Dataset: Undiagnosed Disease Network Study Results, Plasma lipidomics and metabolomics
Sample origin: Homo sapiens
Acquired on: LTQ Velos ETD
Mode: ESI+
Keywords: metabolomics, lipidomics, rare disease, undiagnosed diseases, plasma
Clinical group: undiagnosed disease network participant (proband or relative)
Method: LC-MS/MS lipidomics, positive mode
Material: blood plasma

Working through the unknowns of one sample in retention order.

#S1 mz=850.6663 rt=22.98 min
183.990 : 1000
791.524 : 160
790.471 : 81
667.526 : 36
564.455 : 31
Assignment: Tentative composition C50H93NO7P+. A better scan would help confirm this. Some main peaks are unassigned, so the spectrum may be mixed.

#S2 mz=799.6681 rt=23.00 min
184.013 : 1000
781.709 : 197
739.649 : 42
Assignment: Ion C46H92N2O6P+, likely [M+H]+ of C46H91N2O6P; structure open. A better scan would help confirm this. Estimated probability 0.87.
Fragment ions: 739.649 C44H88N2O4P+ loss of C2H4O2

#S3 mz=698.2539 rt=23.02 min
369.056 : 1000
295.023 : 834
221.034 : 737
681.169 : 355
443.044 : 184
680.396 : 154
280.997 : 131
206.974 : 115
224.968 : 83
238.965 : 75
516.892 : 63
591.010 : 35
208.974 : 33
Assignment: Reads as siloxane background ion. A better scan would help confirm this. Estimated probability 0.93.

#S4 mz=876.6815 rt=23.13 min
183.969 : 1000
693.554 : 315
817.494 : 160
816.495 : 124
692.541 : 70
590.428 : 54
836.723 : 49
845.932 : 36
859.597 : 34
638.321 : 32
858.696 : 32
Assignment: Tentative composition C52H95NO7P+. A better scan would help confirm this. Some main peaks are unassigned, so the spectrum may be mixed.

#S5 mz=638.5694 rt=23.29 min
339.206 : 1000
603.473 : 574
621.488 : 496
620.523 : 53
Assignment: Tentative composition C39H76NO5+. A better scan would help confirm this. Some main peaks are unassigned, so the spectrum may be mixed.

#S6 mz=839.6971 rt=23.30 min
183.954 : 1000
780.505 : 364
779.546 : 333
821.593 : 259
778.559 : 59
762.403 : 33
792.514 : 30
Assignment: Tentative composition C49H96N2O6P+. A better scan would help confirm this.

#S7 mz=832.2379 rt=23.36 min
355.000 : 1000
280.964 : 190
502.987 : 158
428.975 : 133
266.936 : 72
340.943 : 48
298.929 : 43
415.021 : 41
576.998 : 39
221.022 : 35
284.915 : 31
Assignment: Reads as siloxane background ion. A better scan would help confirm this. Estimated probability 0.93.

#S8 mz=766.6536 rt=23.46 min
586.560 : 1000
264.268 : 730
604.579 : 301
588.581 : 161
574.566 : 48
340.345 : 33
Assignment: Tentative composition C46H88NO7+.

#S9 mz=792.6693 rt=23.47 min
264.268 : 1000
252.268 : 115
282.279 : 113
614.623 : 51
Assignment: Likely the lipid HexCer 42:2;O2 (C48H91NO8, [M+H-H2O]+). Estimated probability 0.82.
Fragment ions: 614.623 C42H80NO+; 282.279 C18H36NO+; 264.268 C18H34N+; 252.268 C17H34N+

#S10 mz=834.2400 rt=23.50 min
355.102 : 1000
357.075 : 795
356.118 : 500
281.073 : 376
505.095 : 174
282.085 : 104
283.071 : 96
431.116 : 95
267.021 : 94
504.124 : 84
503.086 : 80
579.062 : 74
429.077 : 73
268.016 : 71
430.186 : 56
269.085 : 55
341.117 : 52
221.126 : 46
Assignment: Reads as siloxane background ion. A better scan would help confirm this. Estimated probability 0.93.

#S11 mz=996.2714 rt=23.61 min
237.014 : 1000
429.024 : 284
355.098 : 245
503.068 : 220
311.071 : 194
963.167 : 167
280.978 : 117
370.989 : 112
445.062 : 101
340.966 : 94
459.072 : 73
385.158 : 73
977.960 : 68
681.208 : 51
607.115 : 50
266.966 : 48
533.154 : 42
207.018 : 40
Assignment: Reads as siloxane background ion. A better scan would help confirm this. Estimated probability 0.93.

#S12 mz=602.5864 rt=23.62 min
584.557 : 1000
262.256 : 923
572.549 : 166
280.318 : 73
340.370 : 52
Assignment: Ion formula C40H76NO2+; adduct and structure open. A better scan would help confirm this.

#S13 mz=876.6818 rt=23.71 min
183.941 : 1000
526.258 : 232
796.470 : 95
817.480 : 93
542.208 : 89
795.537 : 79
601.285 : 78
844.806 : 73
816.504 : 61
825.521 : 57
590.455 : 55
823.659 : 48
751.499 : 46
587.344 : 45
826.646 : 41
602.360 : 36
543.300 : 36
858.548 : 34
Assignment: Tentative composition C52H95NO7P+. A better scan would help confirm this. Some main peaks are unassigned, so the spectrum may be mixed.

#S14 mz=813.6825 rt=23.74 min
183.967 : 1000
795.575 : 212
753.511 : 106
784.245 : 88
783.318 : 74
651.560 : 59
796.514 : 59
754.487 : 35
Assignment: Tentative composition C47H94N2O6P+. A better scan would help confirm this.

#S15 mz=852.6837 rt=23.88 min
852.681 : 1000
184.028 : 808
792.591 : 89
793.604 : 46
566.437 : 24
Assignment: Tentative composition C50H95NO7P+. A better scan would help confirm this. Estimated probability 0.71.
Fragment ions: 852.681 C50H95NO7P+ precursor; 184.028 C8H9O3P+•

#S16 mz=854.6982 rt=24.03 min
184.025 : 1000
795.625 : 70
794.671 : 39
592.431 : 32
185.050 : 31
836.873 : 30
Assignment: Tentative composition C50H97NO7P+. A better scan would help confirm this.

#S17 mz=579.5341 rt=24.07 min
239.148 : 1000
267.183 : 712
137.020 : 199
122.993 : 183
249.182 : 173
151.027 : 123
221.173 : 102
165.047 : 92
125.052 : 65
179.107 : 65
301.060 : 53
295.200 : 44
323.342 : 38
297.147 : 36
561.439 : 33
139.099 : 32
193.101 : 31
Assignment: Ion formula C37H71O4+; adduct and structure open. A better scan would help confirm this. Some main peaks are unassigned, so the spectrum may be mixed.

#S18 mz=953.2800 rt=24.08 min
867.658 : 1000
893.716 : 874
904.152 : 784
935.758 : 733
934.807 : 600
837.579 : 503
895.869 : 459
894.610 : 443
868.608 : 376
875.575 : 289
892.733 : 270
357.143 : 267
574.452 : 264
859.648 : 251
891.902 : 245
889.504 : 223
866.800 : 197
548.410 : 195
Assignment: Reads as siloxane background ion. A better scan would help confirm this. Estimated probability 0.93.

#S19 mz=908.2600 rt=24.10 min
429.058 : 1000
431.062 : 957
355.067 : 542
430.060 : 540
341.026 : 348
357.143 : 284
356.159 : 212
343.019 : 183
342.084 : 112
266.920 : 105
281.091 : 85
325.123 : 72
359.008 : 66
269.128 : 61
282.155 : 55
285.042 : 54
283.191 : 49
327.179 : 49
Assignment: Reads as siloxane background ion. A better scan would help confirm this. Estimated probability 0.93.

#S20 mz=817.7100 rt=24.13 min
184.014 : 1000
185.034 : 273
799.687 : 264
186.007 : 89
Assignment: Tentative composition C47H98N2O6P+. A better scan would help confirm this. Estimated probability 0.65.

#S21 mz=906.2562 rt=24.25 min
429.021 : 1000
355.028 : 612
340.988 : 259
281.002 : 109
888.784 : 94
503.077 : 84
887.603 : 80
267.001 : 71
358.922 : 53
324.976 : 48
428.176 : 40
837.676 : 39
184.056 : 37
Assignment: Reads as siloxane background ion. A better scan would help confirm this. Estimated probability 0.93.

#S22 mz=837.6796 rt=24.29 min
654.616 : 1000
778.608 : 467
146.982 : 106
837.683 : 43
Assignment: Likely the lipid SM 42:1;O2 (C47H95N2O6P, [M+Na]+). Estimated probability 0.83.
Fragment ions: 837.683 C47H95N2NaO6P+ precursor; 778.608 C44H86NNaO6P+ loss of C3H9N; 146.982 C2H5NaO4P+

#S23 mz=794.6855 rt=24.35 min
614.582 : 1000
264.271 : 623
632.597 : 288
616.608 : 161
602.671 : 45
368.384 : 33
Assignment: Likely the lipid HexCer 42:1;O2 (C48H93NO8, [M+H-H2O]+). A better scan would help confirm this. Estimated probability 0.84.
Fragment ions: 632.597 C41H78NO3+

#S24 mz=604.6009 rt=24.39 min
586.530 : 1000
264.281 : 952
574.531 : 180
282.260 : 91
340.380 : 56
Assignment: Ion formula C40H78NO2+; adduct and structure open. A better scan would help confirm this. Some main peaks are unassigned, so the spectrum may be mixed.

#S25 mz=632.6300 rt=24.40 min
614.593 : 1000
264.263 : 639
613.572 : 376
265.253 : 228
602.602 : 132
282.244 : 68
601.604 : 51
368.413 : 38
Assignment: Reads as inorganic or metal-containing ion. A better scan would help confirm this. Estimated probability 0.77.
